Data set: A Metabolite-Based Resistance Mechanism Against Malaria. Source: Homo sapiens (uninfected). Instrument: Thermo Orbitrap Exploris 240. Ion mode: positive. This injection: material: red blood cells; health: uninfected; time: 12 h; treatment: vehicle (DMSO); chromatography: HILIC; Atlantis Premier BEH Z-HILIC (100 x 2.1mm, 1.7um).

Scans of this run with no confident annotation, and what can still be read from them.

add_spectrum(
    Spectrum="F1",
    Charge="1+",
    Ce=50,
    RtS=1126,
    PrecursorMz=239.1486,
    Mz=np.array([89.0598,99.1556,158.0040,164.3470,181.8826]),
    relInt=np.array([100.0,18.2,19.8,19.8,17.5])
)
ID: Ion formula C10H23O6+; adduct and structure open.
Chance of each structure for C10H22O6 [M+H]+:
pentaethylene glycol, OCCOCCOCCOCCOCCO 0.48
other 0.52
Peak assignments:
89.0598 C4H9O2+

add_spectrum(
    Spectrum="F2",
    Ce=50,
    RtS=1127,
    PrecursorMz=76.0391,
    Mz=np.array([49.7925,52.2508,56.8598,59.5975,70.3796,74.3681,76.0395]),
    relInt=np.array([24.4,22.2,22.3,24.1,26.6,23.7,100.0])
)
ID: Ion formula C2H6NO2+; adduct and structure open. This scan alone may not settle the call. Some main peaks are unassigned, so the spectrum may be mixed.

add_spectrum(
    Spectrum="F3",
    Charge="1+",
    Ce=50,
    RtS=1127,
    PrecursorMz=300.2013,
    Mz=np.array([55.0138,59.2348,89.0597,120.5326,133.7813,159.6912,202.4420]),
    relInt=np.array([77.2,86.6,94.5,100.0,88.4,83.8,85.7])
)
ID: Ion formula probably C12H30NO7+. Another ion of the same compound would help confirm this. Some main peaks are unassigned, so the spectrum may be mixed.

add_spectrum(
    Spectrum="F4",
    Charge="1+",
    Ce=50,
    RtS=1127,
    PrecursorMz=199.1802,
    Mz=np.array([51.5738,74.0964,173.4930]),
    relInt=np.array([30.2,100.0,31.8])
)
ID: C11H23N2O+; most likely C11H22N2O as [M+H]+. No structure assigned. This scan alone may not settle the call.
Chance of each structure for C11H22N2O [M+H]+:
3-cyclohexyl-1,1-diethylurea, CCN(CC)C(=O)NC1CCCCC1 0.18
other 0.82
Peak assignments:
74.0964 C4H12N+

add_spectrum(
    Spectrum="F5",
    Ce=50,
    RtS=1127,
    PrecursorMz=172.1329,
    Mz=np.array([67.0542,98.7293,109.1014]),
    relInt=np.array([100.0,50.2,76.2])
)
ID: Ion formula C9H18NO2+; adduct and structure open.
Peak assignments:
109.1014 C8H13+ (loss of CH5NO2)
67.0542 C5H7+

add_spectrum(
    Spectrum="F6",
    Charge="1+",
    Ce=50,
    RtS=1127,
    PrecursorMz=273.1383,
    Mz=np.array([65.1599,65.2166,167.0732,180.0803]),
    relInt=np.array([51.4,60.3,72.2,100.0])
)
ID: C19H17N2+; most likely C19H16N2 as [M+H]+. No structure assigned.
Chance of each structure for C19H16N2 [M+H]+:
9-(2-pyridin-2-ylethyl)carbazole, c1ccc(CCn2c3ccccc3c3ccccc32)nc1 0.30
9-(2-pyridin-4-ylethyl)carbazole, c1ccc2c(c1)c1ccccc1n2CCc1ccncc1 0.18
3-(carbazol-9-ylmethyl)aniline, Nc1cccc(Cn2c3ccccc3c3ccccc32)c1 0.05
other 0.47
Peak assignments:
180.0803 C13H10N+ (loss of C6H7N)
167.0732 C12H9N+•

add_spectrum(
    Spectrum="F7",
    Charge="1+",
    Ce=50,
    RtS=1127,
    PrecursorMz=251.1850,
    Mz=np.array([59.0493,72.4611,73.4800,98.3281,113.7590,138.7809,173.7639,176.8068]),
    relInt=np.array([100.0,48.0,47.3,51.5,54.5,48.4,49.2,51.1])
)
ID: Ion formula probably C12H27O5+. This scan alone may not settle the call. Some main peaks are unassigned, so the spectrum may be mixed.

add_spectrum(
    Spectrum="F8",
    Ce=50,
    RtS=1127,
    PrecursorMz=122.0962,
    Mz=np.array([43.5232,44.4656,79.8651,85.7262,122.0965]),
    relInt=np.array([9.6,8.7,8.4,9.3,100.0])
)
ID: Ion formula C8H12N+; adduct and structure open. This scan alone may not settle the call.

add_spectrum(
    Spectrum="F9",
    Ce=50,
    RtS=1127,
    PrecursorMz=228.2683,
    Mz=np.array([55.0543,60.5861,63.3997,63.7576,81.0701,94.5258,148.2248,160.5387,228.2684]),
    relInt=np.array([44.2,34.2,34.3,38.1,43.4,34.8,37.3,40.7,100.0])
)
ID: Ion formula probably C15H34N+. Some main peaks are unassigned, so the spectrum may be mixed. The spectrum may be mixed.

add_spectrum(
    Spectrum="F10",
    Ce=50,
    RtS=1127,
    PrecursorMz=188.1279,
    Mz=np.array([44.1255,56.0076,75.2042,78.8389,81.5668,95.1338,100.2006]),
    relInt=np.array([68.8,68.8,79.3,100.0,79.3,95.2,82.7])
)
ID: Ion formula probably C9H18NO3+. This scan alone may not settle the call. Some main peaks are unassigned, so the spectrum may be mixed.

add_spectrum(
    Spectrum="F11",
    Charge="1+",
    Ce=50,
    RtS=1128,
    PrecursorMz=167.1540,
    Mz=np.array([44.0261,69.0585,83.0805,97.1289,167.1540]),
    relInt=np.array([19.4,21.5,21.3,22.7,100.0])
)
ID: Ion formula probably C10H19N2+.

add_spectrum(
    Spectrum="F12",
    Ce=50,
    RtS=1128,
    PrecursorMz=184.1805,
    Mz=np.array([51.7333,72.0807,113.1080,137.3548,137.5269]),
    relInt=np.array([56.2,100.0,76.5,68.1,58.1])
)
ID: Ion formula C10H22N3+; adduct and structure open. Some main peaks are unassigned, so the spectrum may be mixed.

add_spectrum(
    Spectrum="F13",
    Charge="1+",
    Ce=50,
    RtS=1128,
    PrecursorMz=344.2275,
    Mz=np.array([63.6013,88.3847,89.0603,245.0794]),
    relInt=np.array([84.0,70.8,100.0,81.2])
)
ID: Ion formula probably C14H34NO8+. This scan alone may not settle the call. Some main peaks are unassigned, so the spectrum may be mixed.

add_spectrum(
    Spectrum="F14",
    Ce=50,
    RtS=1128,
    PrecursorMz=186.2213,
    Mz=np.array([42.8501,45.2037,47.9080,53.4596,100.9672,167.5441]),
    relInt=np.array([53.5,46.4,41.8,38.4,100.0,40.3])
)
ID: Ion formula C12H28N+; adduct and structure open. This scan alone may not settle the call. Some main peaks are unassigned, so the spectrum may be mixed. The spectrum may be mixed.

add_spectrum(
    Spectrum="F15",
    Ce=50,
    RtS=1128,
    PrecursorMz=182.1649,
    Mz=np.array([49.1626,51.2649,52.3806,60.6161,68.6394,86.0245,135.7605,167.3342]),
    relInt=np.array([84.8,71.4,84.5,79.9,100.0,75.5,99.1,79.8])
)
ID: Ion formula probably C10H20N3+. This scan alone may not settle the call. Some main peaks are unassigned, so the spectrum may be mixed. The spectrum may be mixed.

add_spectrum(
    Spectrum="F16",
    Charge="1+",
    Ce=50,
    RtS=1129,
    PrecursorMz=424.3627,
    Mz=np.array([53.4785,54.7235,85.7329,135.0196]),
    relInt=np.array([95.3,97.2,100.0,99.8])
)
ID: Ion formula probably C22H50NO6+. This scan alone may not settle the call. Some main peaks are unassigned, so the spectrum may be mixed.

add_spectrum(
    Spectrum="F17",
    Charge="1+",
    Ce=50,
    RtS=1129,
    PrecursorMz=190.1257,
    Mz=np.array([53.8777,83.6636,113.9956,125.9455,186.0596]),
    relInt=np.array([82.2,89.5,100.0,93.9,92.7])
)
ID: Ion formula probably C9H20NOS+. Some main peaks are unassigned, so the spectrum may be mixed.

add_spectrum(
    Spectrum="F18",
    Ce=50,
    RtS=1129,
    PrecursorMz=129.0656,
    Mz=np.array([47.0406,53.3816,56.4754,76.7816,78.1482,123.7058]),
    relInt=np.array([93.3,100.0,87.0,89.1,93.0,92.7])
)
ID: Ion formula probably C5H9N2O2+. This scan alone may not settle the call. Some main peaks are unassigned, so the spectrum may be mixed.

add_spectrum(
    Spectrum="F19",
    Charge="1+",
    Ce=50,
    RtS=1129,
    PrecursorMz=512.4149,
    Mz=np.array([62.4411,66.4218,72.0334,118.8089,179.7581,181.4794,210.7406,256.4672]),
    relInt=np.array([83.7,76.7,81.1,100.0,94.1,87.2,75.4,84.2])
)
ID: Ion formula probably C26H58NO8+. This scan alone may not settle the call. Some main peaks are unassigned, so the spectrum may be mixed.
